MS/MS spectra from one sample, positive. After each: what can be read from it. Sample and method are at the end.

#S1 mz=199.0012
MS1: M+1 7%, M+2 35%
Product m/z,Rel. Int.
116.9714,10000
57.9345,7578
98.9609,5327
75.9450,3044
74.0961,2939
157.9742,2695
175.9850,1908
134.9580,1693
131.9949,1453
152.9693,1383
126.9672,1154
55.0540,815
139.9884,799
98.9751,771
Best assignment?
Reads as inorganic or metal-containing ion. Observed at 7.0 min. CE 35.

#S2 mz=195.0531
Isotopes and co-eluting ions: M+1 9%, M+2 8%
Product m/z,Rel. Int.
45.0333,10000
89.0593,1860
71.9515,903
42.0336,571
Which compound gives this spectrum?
Likely formula C7H12N2O2 ([M+K]+, ion C7H12KN2O2+). Class: Carboxylic acids and derivatives. This ion alone may not settle the call. Observed at 7.0 min. CE 35.
Peaks:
42.0336: C2H4N+
45.0333: C2H5O+

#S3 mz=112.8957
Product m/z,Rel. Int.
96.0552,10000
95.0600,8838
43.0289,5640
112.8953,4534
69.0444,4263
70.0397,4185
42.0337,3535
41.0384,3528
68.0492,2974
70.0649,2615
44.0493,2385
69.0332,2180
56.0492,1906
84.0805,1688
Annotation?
No annotation. Observed at 7.0 min. CE 35.

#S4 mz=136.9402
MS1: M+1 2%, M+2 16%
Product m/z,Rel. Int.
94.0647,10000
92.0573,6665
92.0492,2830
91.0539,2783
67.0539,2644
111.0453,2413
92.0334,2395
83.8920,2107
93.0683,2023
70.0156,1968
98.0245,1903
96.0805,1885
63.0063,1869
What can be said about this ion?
Unknown. Observed at 7.0 min. CE 35.

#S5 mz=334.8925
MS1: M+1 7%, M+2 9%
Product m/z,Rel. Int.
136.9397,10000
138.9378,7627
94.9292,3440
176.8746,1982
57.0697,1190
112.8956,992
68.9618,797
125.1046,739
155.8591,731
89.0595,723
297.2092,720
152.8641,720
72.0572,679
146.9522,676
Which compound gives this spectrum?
Reads as inorganic or metal-containing ion. Observed at 7.0 min. CE 35.

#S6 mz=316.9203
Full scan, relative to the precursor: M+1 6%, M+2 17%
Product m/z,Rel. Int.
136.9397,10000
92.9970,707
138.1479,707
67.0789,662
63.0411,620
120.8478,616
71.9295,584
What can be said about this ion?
Reads as inorganic or metal-containing ion. A better scan would help confirm this. Observed at 7.0 min. CE 35.

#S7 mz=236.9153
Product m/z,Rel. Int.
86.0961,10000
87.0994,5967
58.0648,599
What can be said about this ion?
Unknown. The spectrum may be mixed. Observed at 7.0 min. CE 35.

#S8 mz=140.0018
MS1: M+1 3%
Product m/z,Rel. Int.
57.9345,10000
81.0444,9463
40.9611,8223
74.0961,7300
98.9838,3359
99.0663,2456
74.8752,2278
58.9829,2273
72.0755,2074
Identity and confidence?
Reads as inorganic or metal-containing ion. Observed at 7.0 min. CE 35.

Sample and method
Source: Homo sapiens
Acquired on: Thermo Orbitrap Fusion Lumos Tribrid
This injection: treatment: CD19 CAR T cell therapy; material: bone marrow serum; time: day 28 after CAR T infusion; method: HILIC positive; clinical group: leukemia, short-term responder to CD19 CAR T therapy; outcome: Short term responders
Project: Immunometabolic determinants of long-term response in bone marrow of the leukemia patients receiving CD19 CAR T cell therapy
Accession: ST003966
